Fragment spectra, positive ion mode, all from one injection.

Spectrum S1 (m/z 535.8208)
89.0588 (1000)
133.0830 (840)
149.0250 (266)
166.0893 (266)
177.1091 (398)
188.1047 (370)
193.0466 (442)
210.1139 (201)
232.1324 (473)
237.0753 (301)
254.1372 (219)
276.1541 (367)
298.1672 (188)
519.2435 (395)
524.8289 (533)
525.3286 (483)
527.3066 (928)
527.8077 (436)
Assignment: Fragments with one fitting formula: 89.0588 C4H9O2+. Retention time: 216 s.

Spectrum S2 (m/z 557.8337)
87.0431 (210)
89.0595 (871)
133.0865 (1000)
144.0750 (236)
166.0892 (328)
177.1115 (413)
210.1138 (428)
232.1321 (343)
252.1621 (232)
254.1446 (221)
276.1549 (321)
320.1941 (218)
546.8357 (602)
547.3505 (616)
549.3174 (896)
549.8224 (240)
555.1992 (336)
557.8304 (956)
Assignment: Fragments with one fitting formula: 133.0865 C6H13O3+, 89.0595 C4H9O2+, 87.0431 C4H7O2+. Retention time: 218 s.

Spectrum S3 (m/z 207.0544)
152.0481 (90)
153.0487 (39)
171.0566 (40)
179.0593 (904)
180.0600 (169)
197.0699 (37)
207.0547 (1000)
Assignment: Best ion formula, uncertain: C13H7N2O+. A better scan would help confirm this. Estimated probability 0.82. Retention time: 243 s.
Peak assignments: m/z 179.0593 C12H7N2+ (CO lost); m/z 207.0547 precursor

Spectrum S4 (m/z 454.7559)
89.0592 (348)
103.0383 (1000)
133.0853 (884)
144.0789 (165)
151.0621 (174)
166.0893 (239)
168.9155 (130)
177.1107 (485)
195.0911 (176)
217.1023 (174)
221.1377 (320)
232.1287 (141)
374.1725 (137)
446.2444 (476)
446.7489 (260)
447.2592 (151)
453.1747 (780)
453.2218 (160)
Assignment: Fragments with one fitting formula: 103.0383 C4H7O3+, 89.0592 C4H9O2+. Retention time: 208 s.

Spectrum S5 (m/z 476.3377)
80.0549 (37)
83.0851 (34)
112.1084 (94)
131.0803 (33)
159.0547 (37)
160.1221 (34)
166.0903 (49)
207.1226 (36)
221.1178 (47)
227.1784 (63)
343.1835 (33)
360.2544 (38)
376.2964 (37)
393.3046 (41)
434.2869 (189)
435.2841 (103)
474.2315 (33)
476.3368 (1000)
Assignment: Fragments with one fitting formula: 131.0803 C5H11N2O2+, 83.0851 C6H11+. Retention time: 220 s.

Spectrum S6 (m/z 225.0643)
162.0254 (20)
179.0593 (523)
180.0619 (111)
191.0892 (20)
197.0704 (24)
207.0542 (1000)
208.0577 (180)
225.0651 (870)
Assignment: [M+H]+ of C13H8N2O2, probably phenazine-1-carboxylic acid, O=C(O)c1cccc2nc3ccccc3nc12. Class: Diazanaphthalenes. A better scan would help confirm this. Estimated probability 0.84. Retention time: 242 s.
Peak assignments: m/z 179.0593 C12H7N2+ (CH2O2 lost); m/z 207.0542 C13H7N2O+ (H2O lost); m/z 225.0651 precursor
Ranked candidates for C13H8N2O2 [M+H]+: phenazine-1-carboxylic acid, O=C(O)c1cccc2nc3ccccc3nc12 0.84; not listed 0.16

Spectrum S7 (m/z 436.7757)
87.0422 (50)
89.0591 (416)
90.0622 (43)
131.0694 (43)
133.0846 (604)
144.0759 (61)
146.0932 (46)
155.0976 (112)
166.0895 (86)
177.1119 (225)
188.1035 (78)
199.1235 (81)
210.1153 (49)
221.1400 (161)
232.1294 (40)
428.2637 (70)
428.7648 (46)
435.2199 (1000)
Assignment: Fragments with one fitting formula: 144.0759 C5H10N3O2+, 89.0591 C4H9O2+. Retention time: 206 s.

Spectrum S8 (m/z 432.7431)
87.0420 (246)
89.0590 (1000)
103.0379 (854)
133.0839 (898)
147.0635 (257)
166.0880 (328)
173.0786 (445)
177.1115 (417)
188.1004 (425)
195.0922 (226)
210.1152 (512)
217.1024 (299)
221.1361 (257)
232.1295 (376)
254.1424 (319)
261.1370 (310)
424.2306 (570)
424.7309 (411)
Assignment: Fragments with one fitting formula: 103.0379 C4H7O3+, 89.0590 C4H9O2+. Retention time: 205 s.

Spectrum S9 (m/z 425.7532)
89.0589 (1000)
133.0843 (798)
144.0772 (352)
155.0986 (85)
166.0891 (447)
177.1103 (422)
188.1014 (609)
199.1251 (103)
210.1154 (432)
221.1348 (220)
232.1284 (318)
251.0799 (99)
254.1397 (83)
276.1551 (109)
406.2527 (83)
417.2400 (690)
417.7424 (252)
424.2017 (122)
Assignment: Fragments with one fitting formula: 89.0589 C4H9O2+. Retention time: 203 s.

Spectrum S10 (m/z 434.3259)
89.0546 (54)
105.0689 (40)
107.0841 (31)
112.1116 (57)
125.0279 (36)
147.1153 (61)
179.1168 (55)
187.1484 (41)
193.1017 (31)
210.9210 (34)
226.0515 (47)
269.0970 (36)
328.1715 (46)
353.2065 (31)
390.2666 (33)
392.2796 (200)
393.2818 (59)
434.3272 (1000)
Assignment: Neutral losses: C3H6 to 392.2796. Fragments with one fitting formula: 112.1116 C7H14N+, 105.0689 C8H9+. Retention time: 220 s.

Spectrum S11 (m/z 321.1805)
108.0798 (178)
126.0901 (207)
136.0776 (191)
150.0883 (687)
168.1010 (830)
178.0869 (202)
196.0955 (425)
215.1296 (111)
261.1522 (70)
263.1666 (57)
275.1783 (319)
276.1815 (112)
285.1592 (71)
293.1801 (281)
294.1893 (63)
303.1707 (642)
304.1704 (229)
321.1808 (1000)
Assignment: C17H25N2O4+; most likely C17H24N2O4 as [M+H]+. No structure assigned. Estimated probability 0.89. Retention time: 217 s.
Peak assignments: m/z 108.0798 C7H10N+; m/z 168.1010 C9H14NO2+; m/z 178.0869 C10H12NO2+; m/z 196.0955 C10H14NO3+; m/z 215.1296 C14H17NO+•; m/z 285.1592 C17H21N2O2+ (2 H2O lost); m/z 303.1707 C17H23N2O3+ (H2O lost); m/z 321.1808 precursor

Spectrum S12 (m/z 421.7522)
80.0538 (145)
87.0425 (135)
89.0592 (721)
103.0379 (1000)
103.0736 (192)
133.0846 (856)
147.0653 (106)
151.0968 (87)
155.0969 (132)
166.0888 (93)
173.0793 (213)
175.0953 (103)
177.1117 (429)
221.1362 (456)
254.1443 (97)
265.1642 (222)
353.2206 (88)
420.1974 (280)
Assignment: Fragments with one fitting formula: 103.0379 C4H7O3+, 89.0592 C4H9O2+. Retention time: 205 s.

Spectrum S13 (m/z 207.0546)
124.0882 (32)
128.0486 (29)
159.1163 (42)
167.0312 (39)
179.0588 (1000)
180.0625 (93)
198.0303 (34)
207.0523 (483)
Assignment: Ion formula C13H7N2O+; adduct and structure open. A better scan would help confirm this. Retention time: 224 s.

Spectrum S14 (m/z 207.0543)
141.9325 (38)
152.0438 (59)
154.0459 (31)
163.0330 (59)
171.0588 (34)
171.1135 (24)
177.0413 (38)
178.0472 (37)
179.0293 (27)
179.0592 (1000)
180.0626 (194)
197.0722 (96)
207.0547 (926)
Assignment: Best ion formula, uncertain: C13H7N2O+. The call may need more than this one scan. Estimated probability 0.71. Retention time: 222 s.
Peak assignments: m/z 179.0592 C12H7N2+ (CO lost); m/z 207.0547 precursor
Ranked candidates for C13H8N2O2 [M+H-H2O]+: phenazine-1-carboxylic acid, O=C(O)c1cccc2nc3ccccc3nc12 0.50; not listed 0.50

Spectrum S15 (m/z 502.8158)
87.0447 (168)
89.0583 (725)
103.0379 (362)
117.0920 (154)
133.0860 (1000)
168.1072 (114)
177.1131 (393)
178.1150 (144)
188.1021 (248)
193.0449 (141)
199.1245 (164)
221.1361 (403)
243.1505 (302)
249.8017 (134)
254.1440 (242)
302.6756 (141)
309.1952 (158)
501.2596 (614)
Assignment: Fragments with one fitting formula: 133.0860 C6H13O3+, 103.0379 C4H7O3+, 87.0447 C4H7O2+. Retention time: 215 s.

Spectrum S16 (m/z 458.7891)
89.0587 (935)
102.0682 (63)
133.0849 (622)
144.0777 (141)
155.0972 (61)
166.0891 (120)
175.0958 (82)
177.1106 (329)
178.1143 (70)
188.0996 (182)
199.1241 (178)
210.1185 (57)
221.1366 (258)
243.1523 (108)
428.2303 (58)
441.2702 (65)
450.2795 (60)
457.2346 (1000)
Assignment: Fragments with one fitting formula: 89.0587 C4H9O2+. Retention time: 209 s.

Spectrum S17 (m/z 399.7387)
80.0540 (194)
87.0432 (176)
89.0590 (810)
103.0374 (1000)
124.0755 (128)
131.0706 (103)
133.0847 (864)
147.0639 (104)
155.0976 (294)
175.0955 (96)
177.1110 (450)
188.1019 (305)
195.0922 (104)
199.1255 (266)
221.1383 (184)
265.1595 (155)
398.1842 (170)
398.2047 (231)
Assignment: Fragments with one fitting formula: 131.0706 C6H11O3+, 89.0590 C4H9O2+, 87.0432 C4H7O2+. Retention time: 203 s.

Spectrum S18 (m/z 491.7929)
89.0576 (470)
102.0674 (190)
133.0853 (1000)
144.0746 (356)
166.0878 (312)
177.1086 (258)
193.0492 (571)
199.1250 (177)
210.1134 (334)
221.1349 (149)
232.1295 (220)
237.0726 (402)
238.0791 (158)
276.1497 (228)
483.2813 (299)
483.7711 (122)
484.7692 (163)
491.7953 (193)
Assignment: Unknown. Retention time: 212 s.

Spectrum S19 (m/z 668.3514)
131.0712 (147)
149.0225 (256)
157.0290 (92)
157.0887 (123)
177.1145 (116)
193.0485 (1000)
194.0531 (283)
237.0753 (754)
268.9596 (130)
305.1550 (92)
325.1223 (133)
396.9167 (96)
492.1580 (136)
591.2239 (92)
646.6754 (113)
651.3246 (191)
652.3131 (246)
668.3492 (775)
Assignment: Best ion formula, uncertain: C30H54NO15+. A better scan would help confirm this. Estimated probability 0.68. Retention time: 226 s.
Peak assignments: m/z 149.0225 C8H5O3+; m/z 157.0887 C11H11N+•; m/z 177.1145 C11H15NO+•; m/z 193.0485 C10H9O4+; m/z 237.0753 C12H13O5+; m/z 325.1223 C23H17O2+; m/z 651.3246 C30H51O15+ (NH3 lost); m/z 652.3131 C29H50NO15+ (CH4 lost); m/z 668.3492 precursor

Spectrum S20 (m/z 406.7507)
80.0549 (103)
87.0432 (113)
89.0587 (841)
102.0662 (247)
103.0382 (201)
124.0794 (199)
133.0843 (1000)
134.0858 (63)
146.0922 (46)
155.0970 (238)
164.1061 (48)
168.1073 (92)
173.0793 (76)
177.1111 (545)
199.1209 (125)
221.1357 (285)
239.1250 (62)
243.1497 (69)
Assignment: Fragments with one fitting formula: 103.0382 C4H7O3+, 89.0587 C4H9O2+, 87.0432 C4H7O2+. Retention time: 203 s.

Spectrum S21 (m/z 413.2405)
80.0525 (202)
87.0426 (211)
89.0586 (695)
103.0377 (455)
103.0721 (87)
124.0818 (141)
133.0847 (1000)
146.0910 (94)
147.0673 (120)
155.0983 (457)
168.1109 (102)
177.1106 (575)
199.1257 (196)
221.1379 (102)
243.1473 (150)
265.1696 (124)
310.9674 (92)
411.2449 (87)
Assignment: Probably not a sample metabolite as such: magnesium adduct ion, MgC15H39N3O6S+. Estimated probability 0.61. Retention time: 206 s.

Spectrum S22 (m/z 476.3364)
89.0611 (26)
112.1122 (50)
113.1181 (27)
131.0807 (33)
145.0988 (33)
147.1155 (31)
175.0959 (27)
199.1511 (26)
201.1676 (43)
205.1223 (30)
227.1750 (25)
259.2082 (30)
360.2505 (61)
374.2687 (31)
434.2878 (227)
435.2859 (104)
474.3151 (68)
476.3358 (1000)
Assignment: Neutral losses: C3H6 to 434.2878. Fragments with one fitting formula: 131.0807 C5H11N2O2+, 112.1122 C7H14N+. Retention time: 224 s.

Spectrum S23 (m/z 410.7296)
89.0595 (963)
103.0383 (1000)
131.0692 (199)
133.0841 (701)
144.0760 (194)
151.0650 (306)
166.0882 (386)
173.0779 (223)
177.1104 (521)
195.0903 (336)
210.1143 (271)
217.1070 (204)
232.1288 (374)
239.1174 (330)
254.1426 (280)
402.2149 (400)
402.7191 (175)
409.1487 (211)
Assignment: Fragments with one fitting formula: 144.0760 C5H10N3O2+, 103.0383 C4H7O3+, 89.0595 C4H9O2+. Retention time: 202 s.

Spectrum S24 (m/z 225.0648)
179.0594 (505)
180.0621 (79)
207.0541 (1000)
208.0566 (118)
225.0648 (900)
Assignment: [M+H]+ of C13H8N2O2, probably phenazine-1-carboxylic acid, O=C(O)c1cccc2nc3ccccc3nc12. Class: Diazanaphthalenes. Estimated probability 0.89. Retention time: 243 s.
Peak assignments: m/z 179.0594 C12H7N2+ (CH2O2 lost); m/z 207.0541 C13H7N2O+ (H2O lost); m/z 225.0648 precursor
Ranked candidates for C13H8N2O2 [M+H]+: phenazine-1-carboxylic acid, O=C(O)c1cccc2nc3ccccc3nc12 0.89; not listed 0.11

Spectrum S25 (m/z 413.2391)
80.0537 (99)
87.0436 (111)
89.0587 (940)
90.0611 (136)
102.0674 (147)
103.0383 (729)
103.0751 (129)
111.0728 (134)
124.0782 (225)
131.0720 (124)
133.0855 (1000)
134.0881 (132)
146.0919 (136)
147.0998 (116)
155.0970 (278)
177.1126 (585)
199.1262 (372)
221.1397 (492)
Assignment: Probably not a sample metabolite as such: magnesium adduct ion, MgC15H39N3O6S+. Estimated probability 0.61. Retention time: 205 s.

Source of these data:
Sample origin: Homo sapiens
Acquired on: maXis impact HD
Study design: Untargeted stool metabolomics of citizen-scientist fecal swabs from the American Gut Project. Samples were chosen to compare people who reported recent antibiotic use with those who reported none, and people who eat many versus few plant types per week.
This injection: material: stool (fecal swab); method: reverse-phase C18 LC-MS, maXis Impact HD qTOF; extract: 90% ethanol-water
Data set: American Gut Phase 1 - Metabolomics
